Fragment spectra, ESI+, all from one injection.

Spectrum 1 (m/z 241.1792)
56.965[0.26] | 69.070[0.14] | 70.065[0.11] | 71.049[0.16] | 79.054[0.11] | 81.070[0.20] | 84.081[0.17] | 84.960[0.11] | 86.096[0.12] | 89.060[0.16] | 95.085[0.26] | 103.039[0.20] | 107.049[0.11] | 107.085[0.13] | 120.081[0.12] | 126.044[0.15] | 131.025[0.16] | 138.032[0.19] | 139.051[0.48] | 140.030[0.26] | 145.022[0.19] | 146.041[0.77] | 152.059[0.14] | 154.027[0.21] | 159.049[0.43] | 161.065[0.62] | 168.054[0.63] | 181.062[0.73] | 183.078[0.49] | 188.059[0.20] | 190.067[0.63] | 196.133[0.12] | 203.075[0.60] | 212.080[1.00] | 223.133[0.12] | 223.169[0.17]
Mass differences fit H2O to 223.169. Low-mass fragments fit 107.085 C8H11+, 103.039 C4H7O3+, 95.085 C7H11+, 89.060 C4H9O2+, 81.070 C6H9+, 79.054 C6H7+, 71.049 C4H7O+, 69.070 C5H9+. Often a marker: 89.060 (polyethylene glycol unit); isomers are possible. Eluted at 2.5 min.

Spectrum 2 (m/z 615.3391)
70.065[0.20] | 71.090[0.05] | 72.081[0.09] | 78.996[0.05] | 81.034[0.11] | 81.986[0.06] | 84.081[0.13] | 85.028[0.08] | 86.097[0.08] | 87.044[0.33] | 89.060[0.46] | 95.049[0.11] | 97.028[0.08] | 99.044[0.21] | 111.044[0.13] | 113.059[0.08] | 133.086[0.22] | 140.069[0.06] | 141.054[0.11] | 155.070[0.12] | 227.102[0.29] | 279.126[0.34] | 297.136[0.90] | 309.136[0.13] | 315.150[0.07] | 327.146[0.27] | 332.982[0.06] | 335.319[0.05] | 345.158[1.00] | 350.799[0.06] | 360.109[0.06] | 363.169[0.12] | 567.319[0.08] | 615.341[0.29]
Low-mass fragments fit 155.070 C8H11O3+, 99.044 C5H7O2+, 95.049 C6H7O+, 89.060 C4H9O2+, 87.044 C4H7O2+, 86.097 C5H12N+, 85.028 C4H5O2+, 84.081 C5H10N+, 81.034 C5H5O+, 72.081 C4H10N+, 70.065 C4H8N+. Often a marker: 89.060 (polyethylene glycol unit), 70.065 (proline immonium); isomers are possible. Eluted at 2.5 min.

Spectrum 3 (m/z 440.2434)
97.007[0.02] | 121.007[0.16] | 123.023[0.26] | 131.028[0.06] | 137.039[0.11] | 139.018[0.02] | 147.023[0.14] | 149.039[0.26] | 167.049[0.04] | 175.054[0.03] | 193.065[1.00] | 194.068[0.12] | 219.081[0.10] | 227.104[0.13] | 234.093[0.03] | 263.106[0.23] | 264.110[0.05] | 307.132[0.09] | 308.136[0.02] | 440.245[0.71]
Ion formula probably C17H39NNaO10+. Another ion of the same compound would help confirm this. Eluted at 2.6 min.

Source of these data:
Organism or sample type: Homo sapiens
Instrument: Q Exactive
Study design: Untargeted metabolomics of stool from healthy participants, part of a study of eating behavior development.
Method: C18 RP-UHPLC, Q Exactive, positive mode
Clinical group: healthy
Material: stool
Extract: ethanol-water (9:1)
Study: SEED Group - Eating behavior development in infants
Keywords: Metabolomics
